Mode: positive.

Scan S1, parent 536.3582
above 50% of base peak | 104.107 [C5H14NO+],536.359 [precursor]
15-50% | 132.102 [C6H14NO2+]
below 15% | 86.097 [C5H12N+],178.108 [C7H16NO4+],187.097
Annotation: [M+H]+ of C30H49NO7; probably LDGCC 20:5, CCC=CCC=CCC=CCC=CCC=CCCCC(=O)OCC(O)COC(OCC[N+](C)(C)C)C(=O)[O-] or a near isomer. This scan alone may not settle the call. Retention 9.5 min.

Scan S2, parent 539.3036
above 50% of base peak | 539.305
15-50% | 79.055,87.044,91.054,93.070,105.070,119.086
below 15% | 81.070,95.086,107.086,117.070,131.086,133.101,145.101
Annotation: Tentative formulas, best first: C29H47O7S+ (97% of fragment height). The first would be C29H46O7S as [M+H]+. Under C29H47O7S+: main product ions: 131.086 C10H11+, 119.086 C9H11+, 117.070 C9H9+, 107.086 C8H11+, 105.070 C8H9+, 95.086 C7H11+, 93.070 C7H9+, 91.054 C7H7+, 87.044 C4H7O2+, 81.070 C6H9+, 79.055 C6H7+. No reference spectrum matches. Retention 9.5 min.

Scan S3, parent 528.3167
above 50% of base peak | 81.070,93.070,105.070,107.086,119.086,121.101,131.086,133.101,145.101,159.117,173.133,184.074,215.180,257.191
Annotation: Tentative formulas, best first: C27H46NO9+ (95% of fragment height). Under C27H46NO9+: assigned ions: 257.191 C18H25O+, 215.180 C16H23+, 173.133 C13H17+, 159.117 C12H15+, 131.086 C10H11+, 121.101 C9H13+, 119.086 C9H11+, 107.086 C8H11+, 105.070 C8H9+, 93.070 C7H9+, 81.070 C6H9+. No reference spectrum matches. Retention 9.5 min.

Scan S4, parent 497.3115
above 50% of base peak | 109.101 [C8H13+]
15-50% | 81.070 [C6H9+],95.049 [C6H7O+],107.086 [C8H11+],236.150
below 15% | 83.049 [C5H7O+],93.070 [C7H9+],95.086 [C7H11+],109.065 [C7H9O+],121.101 [C9H13+],135.081 [C9H11O+],155.071 [C8H11O3+],193.159 [C13H21O+],237.153
Annotation: Ion C27H45O8+, likely [M+H]+ of C27H44O8; structure open. Retention 9.5 min.

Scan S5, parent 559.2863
above 50% of base peak | 139.016 [C3H8O4P+]
15-50% | 201.035,359.259 [C23H35O3+]
below 15% | 79.055 [C6H7+],81.070 [C6H9+],91.054 [C7H7+],93.070 [C7H9+],95.086 [C7H11+],105.070 [C8H9+],107.086 [C8H11+],109.065 [C7H9O+],119.086 [C9H11+],131.086 [C10H11+],523.347
Annotation: Ion formula probably C28H48O7PS+. Retention 9.5 min.

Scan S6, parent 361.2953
above 50% of base peak | 81.070 [C6H9+],93.070 [C7H9+],95.086 [C7H11+],97.065 [C6H9O+],107.086 [C8H11+],121.101 [C9H13+],134.060,135.064,151.112 [C10H15O+],237.222,283.170,287.165,329.175,343.190
Annotation: Ion formula probably C20H41O5+. Retention 9.6 min.

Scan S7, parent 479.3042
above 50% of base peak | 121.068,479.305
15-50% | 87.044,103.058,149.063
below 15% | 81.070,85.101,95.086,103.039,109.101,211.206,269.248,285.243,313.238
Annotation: Tentative formulas, best first: C24H47O7S+ (100% of fragment height). The first would be C24H46O7S as [M+H]+. Under C24H47O7S+: peaks explained: 313.238 C18H33O4+, 285.243 C17H33O3+, 269.248 C17H33O2+, 211.206 C14H27O+, 149.063 C6H13O2S+, 121.068 C5H13OS+, 109.101 C8H13+, 103.058 C5H11S+, 103.039 C4H7O3+, 95.086 C7H11+, 87.044 C4H7O2+, 85.101 C6H13+, 81.070 C6H9+. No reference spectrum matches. Retention 9.6 min.

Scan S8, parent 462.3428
above 50% of base peak | 104.107 [C5H14NO+],462.343 [precursor]
15-50% | 132.102 [C6H14NO2+]
below 15% | 81.070,86.097,93.070,95.086,109.101,119.086
Annotation: Tentatively LDGCC 14:0, CCCCCCCCCCCCCC(=O)OCC(O)COC(OCC[N+](C)(C)C)C(=O)[O-] or a related isomer (C24H47NO7, [M+H]+). Retention 9.6 min.
Chance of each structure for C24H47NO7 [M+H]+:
- 0.44 LDGCC 14:0, CCCCCCCCCCCCCC(=O)OCC(O)COC(OCC[N+](C)(C)C)C(=O)[O-]
- 0.56 none of these

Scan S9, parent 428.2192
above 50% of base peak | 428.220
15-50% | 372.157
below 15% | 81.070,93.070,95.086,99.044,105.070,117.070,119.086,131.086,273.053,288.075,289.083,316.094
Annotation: Reads as metal adduct ion. Retention 9.6 min.

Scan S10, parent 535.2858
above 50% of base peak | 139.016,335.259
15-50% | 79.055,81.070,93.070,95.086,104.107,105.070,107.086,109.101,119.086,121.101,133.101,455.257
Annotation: Low-mass fragments fit 121.101 C9H13+, 119.086 C9H11+, 109.101 C8H13+, 107.086 C8H11+, 105.070 C8H9+, 104.107 C5H14NO+, 95.086 C7H11+, 93.070 C7H9+, 81.070 C6H9+, 79.055 C6H7+. Commonly read as 104.107 (choline), though other structures fit. No formula scored well. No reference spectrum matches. Retention 9.6 min.

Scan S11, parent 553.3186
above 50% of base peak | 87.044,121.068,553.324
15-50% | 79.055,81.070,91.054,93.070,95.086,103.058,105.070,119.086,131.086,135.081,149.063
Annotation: Low-mass fragments fit 135.081 C9H11O+, 131.086 C10H11+, 119.086 C9H11+, 105.070 C8H9+, 95.086 C7H11+, 93.070 C7H9+, 91.054 C7H7+, 87.044 C4H7O2+, 81.070 C6H9+, 79.055 C6H7+. Commonly read as 91.054 (benzyl or tropylium), though other structures fit. Tentative formulas, best first: C30H49O7S+ (96% of fragment height). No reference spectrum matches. Retention 9.6 min.

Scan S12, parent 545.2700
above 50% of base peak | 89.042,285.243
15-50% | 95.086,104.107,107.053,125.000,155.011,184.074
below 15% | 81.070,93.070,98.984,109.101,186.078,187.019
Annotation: Low-mass fragments fit 109.101 C8H13+, 104.107 C5H14NO+, 95.086 C7H11+, 93.070 C7H9+, 81.070 C6H9+. Commonly read as 104.107 (choline), though other structures fit. No formula scored well. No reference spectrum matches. Retention 9.6 min.

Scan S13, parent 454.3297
above 50% of base peak | 104.107 [C5H14NO+]
15-50% | 454.330 [precursor]
below 15% | 81.070,86.097 [C5H12N+],107.086,121.102,125.000 [C2H6O4P+],184.074 [C5H15NO4P+],313.266
Annotation: Likely the lipid LPC O-14:0 (C22H48NO6P, [M+H]+). Retention 9.6 min.

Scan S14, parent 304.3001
above 50% of base peak | 304.300 [precursor]
15-50% | 91.054 [C7H7+],212.237 [C14H30N+ loss of C7H8]
Annotation: [M]+ of C21H38N: Benzododecinium, CCCCCCCCCCCC[N+](C)(C)Cc1ccccc1, or an isomer much like it. Retention 9.7 min.
Chance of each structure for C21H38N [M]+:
- 0.97 Benzododecinium, CCCCCCCCCCCC[N+](C)(C)Cc1ccccc1
- 0.03 none of these

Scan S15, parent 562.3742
above 50% of base peak | 104.107 [C5H14NO+],562.375 [precursor]
15-50% | 132.102 [C6H14NO2+]
below 15% | 81.070,86.097,93.070,95.049,107.086 [C8H11+],119.086,121.101,131.086,135.081,145.101,178.108 [C7H16NO4+]
Annotation: Tentatively LDGCC 22:6, CCC=CCC=CCC=CCC=CCC=CCC=CCCC(=O)OCC(O)COC(OCC[N+](C)(C)C)C(=O)[O-] or a related isomer (C32H51NO7, [M+H]+). Retention 9.7 min.
Chance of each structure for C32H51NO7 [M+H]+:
- 0.64 LDGCC 22:6, CCC=CCC=CCC=CCC=CCC=CCC=CCCC(=O)OCC(O)COC(OCC[N+](C)(C)C)C(=O)[O-]
- 0.03 CCC=CCC=CCC=CCC=CCC=CCC=CCCC(=O)OC(CO)COC(OCC[N+](C)(C)C)C(=O)[O-] (in silico)
- 0.33 none of these

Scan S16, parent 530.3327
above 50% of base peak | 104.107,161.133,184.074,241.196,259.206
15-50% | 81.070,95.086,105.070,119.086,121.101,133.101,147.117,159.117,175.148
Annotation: Low-mass fragments fit 161.133 C12H17+, 159.117 C12H15+, 147.117 C11H15+, 121.101 C9H13+, 119.086 C9H11+, 105.070 C8H9+, 104.107 C5H14NO+, 95.086 C7H11+, 81.070 C6H9+. Commonly read as 104.107 (choline), though other structures fit. No formula scored well. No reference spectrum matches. Retention 9.7 min.

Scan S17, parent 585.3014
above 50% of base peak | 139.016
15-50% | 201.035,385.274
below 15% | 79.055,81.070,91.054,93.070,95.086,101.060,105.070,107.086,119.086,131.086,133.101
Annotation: Low-mass fragments fit 131.086 C10H11+, 119.086 C9H11+, 107.086 C8H11+, 105.070 C8H9+, 101.060 C5H9O2+, 95.086 C7H11+, 93.070 C7H9+, 91.054 C7H7+, 81.070 C6H9+, 79.055 C6H7+. No formula scored well. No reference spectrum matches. Retention 9.8 min.

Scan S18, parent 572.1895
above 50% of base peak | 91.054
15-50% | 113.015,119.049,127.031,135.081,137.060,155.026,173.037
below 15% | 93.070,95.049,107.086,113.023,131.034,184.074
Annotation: Low-mass fragments fit 137.060 C8H9O2+, 135.081 C9H11O+, 131.034 C5H7O4+, 113.023 C5H5O3+, 107.086 C8H11+, 95.049 C6H7O+, 93.070 C7H9+, 91.054 C7H7+. Commonly read as 91.054 (benzyl or tropylium), though other structures fit. Tentative formulas, best first: C25H35NO12P+ (100% of fragment height). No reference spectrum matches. Retention 9.8 min.

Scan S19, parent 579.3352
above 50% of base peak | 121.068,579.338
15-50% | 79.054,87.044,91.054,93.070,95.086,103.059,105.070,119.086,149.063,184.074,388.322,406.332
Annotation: Low-mass fragments fit 119.086 C9H11+, 105.070 C8H9+, 95.086 C7H11+, 93.070 C7H9+, 91.054 C7H7+, 87.044 C4H7O2+, 79.054 C6H7+. Commonly read as 91.054 (benzyl or tropylium), though other structures fit. No formula scored well. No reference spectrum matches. Retention 9.8 min.

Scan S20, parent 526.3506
above 50% of base peak | 385.274
15-50% | 79.055 [C6H7+],81.070 [C6H9+],91.054 [C7H7+],93.070 [C7H9+],95.086 [C7H11+],98.984 [H4O4P+],105.070 [C8H9+],107.086 [C8H11+],117.070 [C9H9+],119.086 [C9H11+],131.086 [C10H11+],145.101,184.074 [C5H15NO4P+]
Annotation: Ion formula C25H53NO8P+; adduct and structure open. This scan alone may not settle the call. Retention 9.8 min.

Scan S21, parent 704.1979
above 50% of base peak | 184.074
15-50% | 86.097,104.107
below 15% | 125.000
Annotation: Low-mass fragments fit 104.107 C5H14NO+, 86.097 C5H12N+. Commonly read as 104.107 (choline), though other structures fit. No formula scored well. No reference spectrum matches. Retention 9.8 min.

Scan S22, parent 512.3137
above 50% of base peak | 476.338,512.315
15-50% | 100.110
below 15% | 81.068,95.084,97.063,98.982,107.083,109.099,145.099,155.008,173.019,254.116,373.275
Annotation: Mass differences fit HCl to 476.338. No formula scored well. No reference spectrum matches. Retention 9.8 min.

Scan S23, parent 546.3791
above 50% of base peak | 285.243 [C17H33O3+]
15-50% | 95.086 [C7H11+],104.107 [C5H14NO+],184.074 [C9H12O4+•],211.206 [C14H27O+],546.382 [precursor]
below 15% | 81.070 [C6H9+],85.101 [C6H13+],105.110,109.101 [C8H13+],123.117 [C9H15+],185.077,229.217 [C14H29O2+],303.254 [C17H35O4+]
Annotation: Ion formula probably C32H52NO6+. This scan alone may not settle the call. Retention 9.8 min.

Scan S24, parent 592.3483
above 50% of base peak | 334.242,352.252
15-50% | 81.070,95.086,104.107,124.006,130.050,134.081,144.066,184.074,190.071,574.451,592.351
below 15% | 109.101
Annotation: Ion formula probably C32H50NO9+. This scan alone may not settle the call. Retention 9.8 min.

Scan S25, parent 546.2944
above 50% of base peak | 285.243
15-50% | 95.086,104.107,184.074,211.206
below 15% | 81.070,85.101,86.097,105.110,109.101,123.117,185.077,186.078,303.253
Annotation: Low-mass fragments fit 123.117 C9H15+, 109.101 C8H13+, 104.107 C5H14NO+, 95.086 C7H11+, 86.097 C5H12N+, 85.101 C6H13+, 81.070 C6H9+. Commonly read as 104.107 (choline), though other structures fit. Tentative formulas, best first: C30H41N3NaO5+ (89% of fragment height). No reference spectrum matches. Retention 9.8 min.

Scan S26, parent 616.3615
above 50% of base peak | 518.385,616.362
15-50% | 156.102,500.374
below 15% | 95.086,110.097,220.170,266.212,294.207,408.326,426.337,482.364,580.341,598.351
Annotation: Mass differences fit H2O to 598.351, 2 H2O to 580.341, H3PO4 to 518.385. Low-mass fragments fit 156.102 C8H14NO2+, 110.097 C7H12N+, 95.086 C7H11+. Tentative formulas, best first: C33H55KNO7+ (100% of fragment height). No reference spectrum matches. Retention 9.9 min.

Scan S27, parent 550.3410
above 50% of base peak | 137.133 [C10H17+],155.143 [C10H19O+],435.348
15-50% | 81.070 [C6H9+],95.086 [C7H11+],123.117 [C9H15+],183.138 [C11H19O2+],267.232 [C17H31O2+],417.337
below 15% | 109.101 [C8H13+],201.148 [C11H21O3+],231.211 [C17H27+],249.222 [C17H29O+],295.227 [C18H31O3+]
Annotation: Ion C27H52NO8S+, likely [M+NH4]+ of C27H48O8S; structure open. Retention 9.9 min.

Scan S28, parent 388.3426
above 50% of base peak | 132.102 [C6H14NO2+],283.264 [C18H35O2+],388.343 [precursor]
15-50% | 141.091 [C8H13O2+]
below 15% | 81.070,88.076 [C4H10NO+],95.086 [C7H11+],99.044,109.065,109.101,114.092 [C6H12NO+],150.113,169.123 [C10H17O2+],237.148
Annotation: Tentatively 2-[bis(2-hydroxyethyl)amino]ethyl hexadecanoate, CCCCCCCCCCCCCCCC(=O)OCCN(CCO)CCO or a related isomer (C22H45NO4, [M+H]+). Retention 9.9 min.
Chance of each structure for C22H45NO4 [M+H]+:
- 0.43 2-[bis(2-hydroxyethyl)amino]ethyl hexadecanoate, CCCCCCCCCCCCCCCC(=O)OCCN(CCO)CCO
- 0.57 none of these

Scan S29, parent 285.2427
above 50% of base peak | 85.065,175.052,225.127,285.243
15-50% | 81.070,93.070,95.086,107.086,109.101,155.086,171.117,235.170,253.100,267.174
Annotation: Ion formula probably C17H33O3+. Retention 9.9 min.

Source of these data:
Source given for the study: Ocean Environmental Samples
Instrument: Q Exactive
Setting: ocean, CCE P2107 cruise
Method: Q Exactive
Project: 220420 CCEP2107JA EnvMetabOrbi
